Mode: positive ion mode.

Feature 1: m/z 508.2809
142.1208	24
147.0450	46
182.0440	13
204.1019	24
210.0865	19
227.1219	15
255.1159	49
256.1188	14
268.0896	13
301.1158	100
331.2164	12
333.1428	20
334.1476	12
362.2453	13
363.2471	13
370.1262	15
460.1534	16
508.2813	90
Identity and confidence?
Ion formula probably C29H38N3O5+. A better scan would help confirm this. Elutes at 177 s.

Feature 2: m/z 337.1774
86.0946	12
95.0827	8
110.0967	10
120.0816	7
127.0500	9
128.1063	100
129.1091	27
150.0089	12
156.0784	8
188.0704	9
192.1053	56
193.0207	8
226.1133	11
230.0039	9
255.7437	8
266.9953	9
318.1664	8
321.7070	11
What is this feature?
By mass alone: 120.0816 C8H10N+, 110.0967 C7H12N+. Formula: undetermined. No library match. Elutes at 56 s.

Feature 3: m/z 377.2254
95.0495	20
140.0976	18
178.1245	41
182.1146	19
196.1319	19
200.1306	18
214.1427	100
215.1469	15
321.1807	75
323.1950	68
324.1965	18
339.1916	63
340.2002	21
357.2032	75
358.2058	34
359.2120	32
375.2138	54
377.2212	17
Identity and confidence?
Losses from the precursor: 3 H2O to 323.1950. Formula: undetermined. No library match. Elutes at 108 s.

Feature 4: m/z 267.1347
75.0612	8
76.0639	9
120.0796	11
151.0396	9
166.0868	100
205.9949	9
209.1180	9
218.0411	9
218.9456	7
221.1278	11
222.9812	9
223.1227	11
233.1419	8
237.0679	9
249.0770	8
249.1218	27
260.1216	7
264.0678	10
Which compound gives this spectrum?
Likely formula C13H18N2O4 ([M+H]+, ion C13H19N2O4+). Elutes at 62 s.
Candidates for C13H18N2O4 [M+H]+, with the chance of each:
- H-Thr-Phe-OH, CC(O)C(N)C(=O)NC(Cc1ccccc1)C(=O)O, p=32%
- none of these, p=68%
Annotated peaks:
- 120.0796: C8H10N+
- 151.0396: C8H7O3+
- 166.0868: C9H12NO2+
- 209.1180: C12H17O3+ (loss of CH2N2O)
- 221.1278: C12H17N2O2+ (loss of CH2O2)
- 249.1218: C13H17N2O3+ (loss of H2O)

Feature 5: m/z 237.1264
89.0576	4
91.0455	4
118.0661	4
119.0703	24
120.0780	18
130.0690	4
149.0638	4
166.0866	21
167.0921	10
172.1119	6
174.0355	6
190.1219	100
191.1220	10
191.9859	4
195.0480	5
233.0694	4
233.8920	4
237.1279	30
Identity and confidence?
By mass alone: 119.0703 C5H11O3+. Formula: undetermined. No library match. Elutes at 61 s.

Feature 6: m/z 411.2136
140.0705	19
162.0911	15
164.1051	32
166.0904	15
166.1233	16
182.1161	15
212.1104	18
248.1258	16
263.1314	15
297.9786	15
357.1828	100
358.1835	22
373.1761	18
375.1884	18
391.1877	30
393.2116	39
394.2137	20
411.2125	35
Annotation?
Losses from the precursor: 3 H2O to 357.1828. Formula: undetermined. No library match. Elutes at 133 s.

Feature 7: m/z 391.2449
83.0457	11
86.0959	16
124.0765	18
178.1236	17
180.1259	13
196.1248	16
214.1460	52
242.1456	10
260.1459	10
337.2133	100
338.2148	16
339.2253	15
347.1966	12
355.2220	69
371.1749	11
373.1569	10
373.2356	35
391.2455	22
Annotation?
Losses from the precursor: H2O to 373.2356, 2 H2O to 355.2220, 3 H2O to 337.2133. Candidate ion formulas, none certain: C18H35N2O7+ (score 0.67, explains 75%). The first would be C18H34N2O7 as [M+H]+. If C18H35N2O7+: peaks explained: 373.2356 C18H33N2O6+, 355.2220 C18H31N2O5+, 337.2133 C18H29N2O4+, 178.1236 C11H16NO+, 124.0765 C7H10NO+, 86.0959 C5H12N+. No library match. Elutes at 143 s.

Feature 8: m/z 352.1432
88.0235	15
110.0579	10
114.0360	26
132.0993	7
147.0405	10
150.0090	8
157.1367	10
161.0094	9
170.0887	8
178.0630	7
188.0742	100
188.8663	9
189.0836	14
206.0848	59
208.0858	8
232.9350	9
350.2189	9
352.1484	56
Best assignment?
Losses from the precursor: C6H10O4 to 206.0848. Formula: undetermined. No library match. Elutes at 171 s.

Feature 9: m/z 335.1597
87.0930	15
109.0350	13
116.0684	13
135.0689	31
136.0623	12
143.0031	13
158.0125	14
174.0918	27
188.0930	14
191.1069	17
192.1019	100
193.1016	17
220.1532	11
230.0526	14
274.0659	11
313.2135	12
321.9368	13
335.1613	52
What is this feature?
Formula: undetermined. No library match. Elutes at 48 s.

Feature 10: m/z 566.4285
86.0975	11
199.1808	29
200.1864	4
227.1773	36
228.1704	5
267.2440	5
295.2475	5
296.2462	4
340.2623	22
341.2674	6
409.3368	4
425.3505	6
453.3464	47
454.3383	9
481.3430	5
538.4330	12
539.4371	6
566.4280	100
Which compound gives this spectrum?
Tentatively Viscumamide, CCC(C)C1NC(=O)C(CC(C)C)NC(=O)C(C(C)CC)NC(=O)C(CC(C)C)NC(=O)C(CC(C)C)NC1=O or a related isomer (C30H55N5O5, [M+H]+). Elutes at 354 s.
Candidates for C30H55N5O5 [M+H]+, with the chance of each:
- CC(C)CC1NC(=O)C(CC(C)C)NC(=O)C(CC(C)C)NC(=O)C(CC(C)C)NC(=O)C(CC(C)C)NC1=O, p=19%
- Viscumamide, CCC(C)C1NC(=O)C(CC(C)C)NC(=O)C(C(C)CC)NC(=O)C(CC(C)C)NC(=O)C(CC(C)C)NC1=O, p=13%
- Clavatustide C, CCC(C)C1NC(=O)C(CC(C)C)NC(=O)C(CC(C)C)NC(=O)C(CC(C)C)NC(=O)C(C(C)CC)NC1=O, p=7%
- Cyclo-(L-Ile-Leu-Leu-Leu-Leu), CCC(C)C1NC(=O)C(CC(C)C)NC(=O)C(CC(C)C)NC(=O)C(CC(C)C)NC(=O)C(CC(C)C)NC1=O, p=7%
- none of these, p=54%
Annotated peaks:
- 86.0975: C5H12N+
- 199.1808: C11H23N2O+
- 227.1773: C12H23N2O2+
- 228.1704: C11H22N3O2+
- 267.2440: C16H31N2O+
- 295.2475: C16H31N4O+
- 340.2623: C18H34N3O3+
- 409.3368: C19H45N4O5+
- 454.3383: C23H44N5O4+
- 538.4330: C29H56N5O4+ (loss of CO)
- 566.4280: C30H56N5O5+ precursor

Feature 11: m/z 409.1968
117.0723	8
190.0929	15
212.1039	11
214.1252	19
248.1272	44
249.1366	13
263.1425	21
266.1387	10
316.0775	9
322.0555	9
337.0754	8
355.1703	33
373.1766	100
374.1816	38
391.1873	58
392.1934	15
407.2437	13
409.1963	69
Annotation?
Losses from the precursor: H2O to 391.1873, 2 H2O to 373.1766. Formula: undetermined. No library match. Elutes at 143 s.

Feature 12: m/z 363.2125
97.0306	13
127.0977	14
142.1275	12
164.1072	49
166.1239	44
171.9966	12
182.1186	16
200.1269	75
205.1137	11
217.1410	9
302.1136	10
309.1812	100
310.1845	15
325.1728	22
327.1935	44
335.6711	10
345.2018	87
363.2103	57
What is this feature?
Likely formula C16H30N2O7 ([M+H]+, ion C16H31N2O7+). A better scan would help confirm this. Elutes at 52 s.
Annotated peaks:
- 164.1072: C10H14NO+
- 166.1239: C10H16NO+
- 182.1186: C10H16NO2+
- 200.1269: C10H18NO3+
- 309.1812: C16H25N2O4+ (loss of 3 H2O)
- 327.1935: C16H27N2O5+ (loss of 2 H2O)
- 345.2018: C16H29N2O6+ (loss of H2O)
- 363.2103: C16H31N2O7+ precursor

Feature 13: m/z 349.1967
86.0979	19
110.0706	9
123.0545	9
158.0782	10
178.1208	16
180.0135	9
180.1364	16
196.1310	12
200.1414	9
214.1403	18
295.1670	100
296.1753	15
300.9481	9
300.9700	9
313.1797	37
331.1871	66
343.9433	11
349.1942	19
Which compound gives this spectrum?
Losses from the precursor: H2O to 331.1871. Formula: undetermined. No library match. Elutes at 36 s.

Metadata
Sample origin: Homo sapiens
Acquired on: impact
This injection: time: day 2; extract: ethanol-water (9:1); clinical group: healthy; method: C18 reverse phase, ESI positive, Maxis Impact HD; material: feces
Study: Malawi Legume Study
Tags: Stool, metabolomics
Repository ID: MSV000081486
